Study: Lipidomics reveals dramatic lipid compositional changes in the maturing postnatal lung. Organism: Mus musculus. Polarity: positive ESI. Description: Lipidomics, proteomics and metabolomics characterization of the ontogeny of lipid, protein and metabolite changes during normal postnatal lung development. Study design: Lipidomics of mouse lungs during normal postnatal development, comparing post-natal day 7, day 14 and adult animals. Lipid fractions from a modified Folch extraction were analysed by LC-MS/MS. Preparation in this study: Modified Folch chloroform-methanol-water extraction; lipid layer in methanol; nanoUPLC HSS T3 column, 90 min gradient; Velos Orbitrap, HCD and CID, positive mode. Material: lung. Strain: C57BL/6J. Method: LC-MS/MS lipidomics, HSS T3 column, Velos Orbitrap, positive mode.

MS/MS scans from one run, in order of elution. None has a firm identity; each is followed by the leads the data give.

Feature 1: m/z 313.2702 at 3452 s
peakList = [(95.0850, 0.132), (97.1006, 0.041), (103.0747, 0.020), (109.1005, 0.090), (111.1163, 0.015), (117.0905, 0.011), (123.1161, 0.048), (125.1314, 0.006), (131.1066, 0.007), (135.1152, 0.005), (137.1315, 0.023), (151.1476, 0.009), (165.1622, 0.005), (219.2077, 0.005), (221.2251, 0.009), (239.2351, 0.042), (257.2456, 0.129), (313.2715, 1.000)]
Assigned ions: 257.2456 C16H33O2+, 123.1161 C9H15+, 109.1005 C8H13+, 95.0850 C7H11+. Probably MG 16:0, C19H38O4, as [M+H-H2O]+.

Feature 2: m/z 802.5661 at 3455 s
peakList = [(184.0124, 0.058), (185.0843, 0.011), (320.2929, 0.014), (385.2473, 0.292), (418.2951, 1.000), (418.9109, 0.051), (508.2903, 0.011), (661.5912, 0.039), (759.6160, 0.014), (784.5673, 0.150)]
Composition C47H81NO7P+; not identified further. A better scan would help confirm this.

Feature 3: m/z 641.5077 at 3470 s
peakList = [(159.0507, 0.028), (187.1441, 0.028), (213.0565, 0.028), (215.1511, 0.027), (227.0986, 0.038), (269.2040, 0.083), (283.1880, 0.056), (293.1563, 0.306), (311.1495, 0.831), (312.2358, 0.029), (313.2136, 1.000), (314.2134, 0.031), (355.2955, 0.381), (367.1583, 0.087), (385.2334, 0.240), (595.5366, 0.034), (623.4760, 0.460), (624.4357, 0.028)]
Composition C41H69O5+; not identified further. A better scan would help confirm this.

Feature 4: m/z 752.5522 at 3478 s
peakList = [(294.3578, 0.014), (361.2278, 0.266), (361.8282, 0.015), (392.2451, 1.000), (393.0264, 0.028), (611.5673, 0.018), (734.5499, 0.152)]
Tentative composition C43H79NO7P+.

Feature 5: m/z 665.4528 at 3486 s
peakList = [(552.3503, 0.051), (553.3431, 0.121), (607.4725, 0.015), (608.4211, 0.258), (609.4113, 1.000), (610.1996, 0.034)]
Tentative composition C42H64O4P+. What was isolated is the M+2 isotope of that ion.

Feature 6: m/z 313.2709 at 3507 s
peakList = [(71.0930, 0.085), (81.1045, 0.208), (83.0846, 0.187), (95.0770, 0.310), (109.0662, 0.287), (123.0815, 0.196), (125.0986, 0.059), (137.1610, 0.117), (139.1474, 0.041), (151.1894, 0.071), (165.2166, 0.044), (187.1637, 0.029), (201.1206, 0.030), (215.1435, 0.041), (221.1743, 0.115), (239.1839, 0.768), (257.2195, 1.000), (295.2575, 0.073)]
Main product ions: 139.1474 C10H19+, 83.0846 C6H11+. Tentative composition C19H37O3+. Some main peaks are unassigned, so the spectrum may be mixed.

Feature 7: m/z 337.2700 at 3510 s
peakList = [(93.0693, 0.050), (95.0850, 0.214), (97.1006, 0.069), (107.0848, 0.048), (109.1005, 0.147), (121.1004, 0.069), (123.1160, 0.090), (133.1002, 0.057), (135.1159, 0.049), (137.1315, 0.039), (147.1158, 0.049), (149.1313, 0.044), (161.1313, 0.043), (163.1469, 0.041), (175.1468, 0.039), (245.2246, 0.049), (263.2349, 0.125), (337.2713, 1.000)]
Fragments: 109.1005 C8H13+, 95.0850 C7H11+. Probably MG 18:2, C21H38O4, as [M+H-H2O]+.

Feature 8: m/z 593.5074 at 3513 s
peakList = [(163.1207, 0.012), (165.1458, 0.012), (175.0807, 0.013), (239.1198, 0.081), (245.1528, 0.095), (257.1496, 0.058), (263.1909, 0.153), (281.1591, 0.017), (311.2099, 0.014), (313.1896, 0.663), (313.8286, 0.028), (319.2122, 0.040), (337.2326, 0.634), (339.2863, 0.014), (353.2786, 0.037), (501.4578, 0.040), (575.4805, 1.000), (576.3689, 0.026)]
Composition C37H69O5+; not identified further. A better scan would help confirm this. Some main peaks are unassigned, so the spectrum may be mixed.

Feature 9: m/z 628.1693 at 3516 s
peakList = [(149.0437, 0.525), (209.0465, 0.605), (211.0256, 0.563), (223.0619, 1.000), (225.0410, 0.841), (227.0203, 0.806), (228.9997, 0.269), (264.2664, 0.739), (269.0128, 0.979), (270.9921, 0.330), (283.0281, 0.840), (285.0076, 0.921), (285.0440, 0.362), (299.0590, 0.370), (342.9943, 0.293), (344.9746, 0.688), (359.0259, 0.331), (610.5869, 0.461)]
Fragments with one fitting formula: 149.0437 C5H9O5+.

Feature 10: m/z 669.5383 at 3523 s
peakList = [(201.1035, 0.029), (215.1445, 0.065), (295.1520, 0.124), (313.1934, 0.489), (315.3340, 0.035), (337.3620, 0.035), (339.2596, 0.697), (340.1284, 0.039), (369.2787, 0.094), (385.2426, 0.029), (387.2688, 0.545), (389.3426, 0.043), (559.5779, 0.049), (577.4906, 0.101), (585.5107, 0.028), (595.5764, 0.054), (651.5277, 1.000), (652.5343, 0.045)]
Mass differences fit H2O to 651.5277. Fragment formulas: 313.1934 C24H25+, 295.1520 C16H23O5+. Likely formula C43H72O5 ([M+H]+, ion C43H73O5+).

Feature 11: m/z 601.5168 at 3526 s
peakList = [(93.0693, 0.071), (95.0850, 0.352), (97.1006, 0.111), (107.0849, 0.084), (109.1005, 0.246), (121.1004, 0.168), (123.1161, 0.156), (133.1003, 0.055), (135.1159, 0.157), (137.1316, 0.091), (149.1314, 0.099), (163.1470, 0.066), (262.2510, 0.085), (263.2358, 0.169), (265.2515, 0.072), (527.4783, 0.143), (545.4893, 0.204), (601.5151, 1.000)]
Peaks explained: 545.4893 C36H65O3+, 263.2358 C18H31O+, 109.1005 C8H13+, 95.0850 C7H11+. Likely formula C39H70O5 ([M+H-H2O]+, ion C39H69O4+).

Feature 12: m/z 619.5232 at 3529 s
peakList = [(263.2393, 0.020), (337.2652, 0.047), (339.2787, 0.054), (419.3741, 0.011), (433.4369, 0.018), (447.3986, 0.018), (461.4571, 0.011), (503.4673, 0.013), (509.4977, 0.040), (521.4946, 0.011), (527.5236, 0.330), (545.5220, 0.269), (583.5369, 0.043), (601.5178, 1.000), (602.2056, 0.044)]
Composition C39H71O5+; not identified further. A better scan would help confirm this.

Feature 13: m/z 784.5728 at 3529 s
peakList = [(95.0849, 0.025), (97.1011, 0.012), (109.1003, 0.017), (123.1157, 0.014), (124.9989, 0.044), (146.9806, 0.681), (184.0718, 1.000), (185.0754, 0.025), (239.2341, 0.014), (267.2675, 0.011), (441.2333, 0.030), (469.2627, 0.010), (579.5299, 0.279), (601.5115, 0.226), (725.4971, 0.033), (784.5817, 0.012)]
Fragments: 601.5115 C37H70NaO4+, 146.9806 C2H5NaO4P+. Tentative composition C42H84NNaO8P+.

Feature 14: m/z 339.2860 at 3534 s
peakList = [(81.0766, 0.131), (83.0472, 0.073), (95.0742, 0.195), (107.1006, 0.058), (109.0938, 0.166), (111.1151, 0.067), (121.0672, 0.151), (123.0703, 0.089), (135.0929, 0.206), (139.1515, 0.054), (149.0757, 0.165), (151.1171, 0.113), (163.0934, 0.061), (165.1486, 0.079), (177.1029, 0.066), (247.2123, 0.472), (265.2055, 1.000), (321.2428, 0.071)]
Composition C21H39O3+; not identified further. A better scan would help confirm this. Some main peaks are unassigned, so the spectrum may be mixed.

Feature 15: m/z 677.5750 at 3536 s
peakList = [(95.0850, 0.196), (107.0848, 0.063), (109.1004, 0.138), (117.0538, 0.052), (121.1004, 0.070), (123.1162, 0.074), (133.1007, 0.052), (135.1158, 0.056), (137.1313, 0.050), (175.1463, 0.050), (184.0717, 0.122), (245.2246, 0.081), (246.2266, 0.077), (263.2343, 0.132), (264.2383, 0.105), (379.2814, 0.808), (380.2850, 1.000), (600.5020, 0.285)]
Fragments with one fitting formula: 135.1158 C10H15+, 133.1007 C10H13+, 123.1162 C9H15+, 121.1004 C9H13+, 117.0538 C5H9O3+, 109.1004 C8H13+, 107.0848 C8H11+, 95.0850 C7H11+.

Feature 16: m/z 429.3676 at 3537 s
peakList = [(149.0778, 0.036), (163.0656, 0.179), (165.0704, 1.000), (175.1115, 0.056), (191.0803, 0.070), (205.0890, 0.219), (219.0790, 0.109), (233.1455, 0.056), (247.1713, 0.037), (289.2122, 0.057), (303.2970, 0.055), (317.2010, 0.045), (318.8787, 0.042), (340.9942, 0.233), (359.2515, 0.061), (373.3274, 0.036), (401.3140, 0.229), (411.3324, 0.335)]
Composition C29H49O2+; not identified further. A better scan would help confirm this. Some main peaks are unassigned, so the spectrum may be mixed.

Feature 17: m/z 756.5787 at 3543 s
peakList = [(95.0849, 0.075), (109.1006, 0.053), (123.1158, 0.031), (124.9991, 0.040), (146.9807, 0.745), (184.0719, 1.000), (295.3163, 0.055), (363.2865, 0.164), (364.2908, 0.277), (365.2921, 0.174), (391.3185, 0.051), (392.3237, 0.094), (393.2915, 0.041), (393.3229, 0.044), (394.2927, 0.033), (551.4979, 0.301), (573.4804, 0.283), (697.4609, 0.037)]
Fragments with one fitting formula: 109.1006 C8H13+, 95.0849 C7H11+.

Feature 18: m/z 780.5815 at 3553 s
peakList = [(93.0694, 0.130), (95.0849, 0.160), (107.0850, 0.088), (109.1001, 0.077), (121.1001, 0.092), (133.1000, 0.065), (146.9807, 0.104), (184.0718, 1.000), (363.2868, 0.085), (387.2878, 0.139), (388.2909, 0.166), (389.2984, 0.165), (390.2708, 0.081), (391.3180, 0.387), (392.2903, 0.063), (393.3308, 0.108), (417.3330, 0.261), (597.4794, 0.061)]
Tentative composition C45H83NO7P+. A better scan would help confirm this.

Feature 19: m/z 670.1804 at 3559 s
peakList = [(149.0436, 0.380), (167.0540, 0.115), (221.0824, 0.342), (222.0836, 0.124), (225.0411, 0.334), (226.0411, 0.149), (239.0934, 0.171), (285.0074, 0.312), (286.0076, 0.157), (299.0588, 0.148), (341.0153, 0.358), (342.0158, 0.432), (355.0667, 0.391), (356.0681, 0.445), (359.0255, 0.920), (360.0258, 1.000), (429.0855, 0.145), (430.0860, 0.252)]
Reads as siloxane background ion.

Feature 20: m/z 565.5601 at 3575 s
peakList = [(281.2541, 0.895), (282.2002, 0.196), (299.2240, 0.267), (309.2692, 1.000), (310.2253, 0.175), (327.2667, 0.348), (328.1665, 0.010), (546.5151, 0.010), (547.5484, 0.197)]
Composition C36H73N2O2+; not identified further. A better scan would help confirm this.

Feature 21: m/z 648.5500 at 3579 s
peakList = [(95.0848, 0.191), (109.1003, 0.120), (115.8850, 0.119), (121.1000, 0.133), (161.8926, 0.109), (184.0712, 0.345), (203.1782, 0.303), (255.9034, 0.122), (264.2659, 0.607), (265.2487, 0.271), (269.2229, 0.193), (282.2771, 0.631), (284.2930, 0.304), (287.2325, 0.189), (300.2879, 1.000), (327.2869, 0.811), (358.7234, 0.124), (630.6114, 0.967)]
Fragments with one fitting formula: 121.1000 C9H13+, 109.1003 C8H13+, 95.0848 C7H11+.

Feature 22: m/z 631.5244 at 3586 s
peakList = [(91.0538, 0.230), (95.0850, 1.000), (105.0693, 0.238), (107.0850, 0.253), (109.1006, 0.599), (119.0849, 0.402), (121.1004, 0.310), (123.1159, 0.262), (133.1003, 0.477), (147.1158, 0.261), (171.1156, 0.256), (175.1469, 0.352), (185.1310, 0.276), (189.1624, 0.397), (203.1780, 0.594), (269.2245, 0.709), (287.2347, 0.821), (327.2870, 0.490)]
Peaks explained: 287.2347 C20H31O+, 269.2245 C20H29+, 109.1006 C8H13+, 95.0850 C7H11+. Tentative composition C40H71O5+.

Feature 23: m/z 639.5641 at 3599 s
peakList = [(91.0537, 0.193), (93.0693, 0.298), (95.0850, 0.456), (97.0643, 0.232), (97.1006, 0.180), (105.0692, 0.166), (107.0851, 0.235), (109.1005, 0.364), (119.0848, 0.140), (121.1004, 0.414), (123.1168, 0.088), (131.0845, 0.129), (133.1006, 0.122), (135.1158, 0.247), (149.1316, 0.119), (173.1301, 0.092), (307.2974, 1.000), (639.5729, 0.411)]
Fragments: 307.2974 C21H39O+, 121.1004 C9H13+, 95.0850 C7H11+. Tentative composition C43H75O3+.

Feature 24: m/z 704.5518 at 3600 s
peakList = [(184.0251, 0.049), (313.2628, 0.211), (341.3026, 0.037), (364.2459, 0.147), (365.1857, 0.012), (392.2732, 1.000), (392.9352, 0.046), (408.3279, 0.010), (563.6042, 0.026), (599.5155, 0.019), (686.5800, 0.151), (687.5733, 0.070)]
Composition C39H79NO7P+; not identified further. A better scan would help confirm this.

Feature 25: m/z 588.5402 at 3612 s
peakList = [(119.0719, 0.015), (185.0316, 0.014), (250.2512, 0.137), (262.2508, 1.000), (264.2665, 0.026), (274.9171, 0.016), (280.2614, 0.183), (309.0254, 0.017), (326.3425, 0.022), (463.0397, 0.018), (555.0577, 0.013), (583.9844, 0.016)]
Ranked ion formulas (unconfirmed): C37H70N3O2+ 0.20.
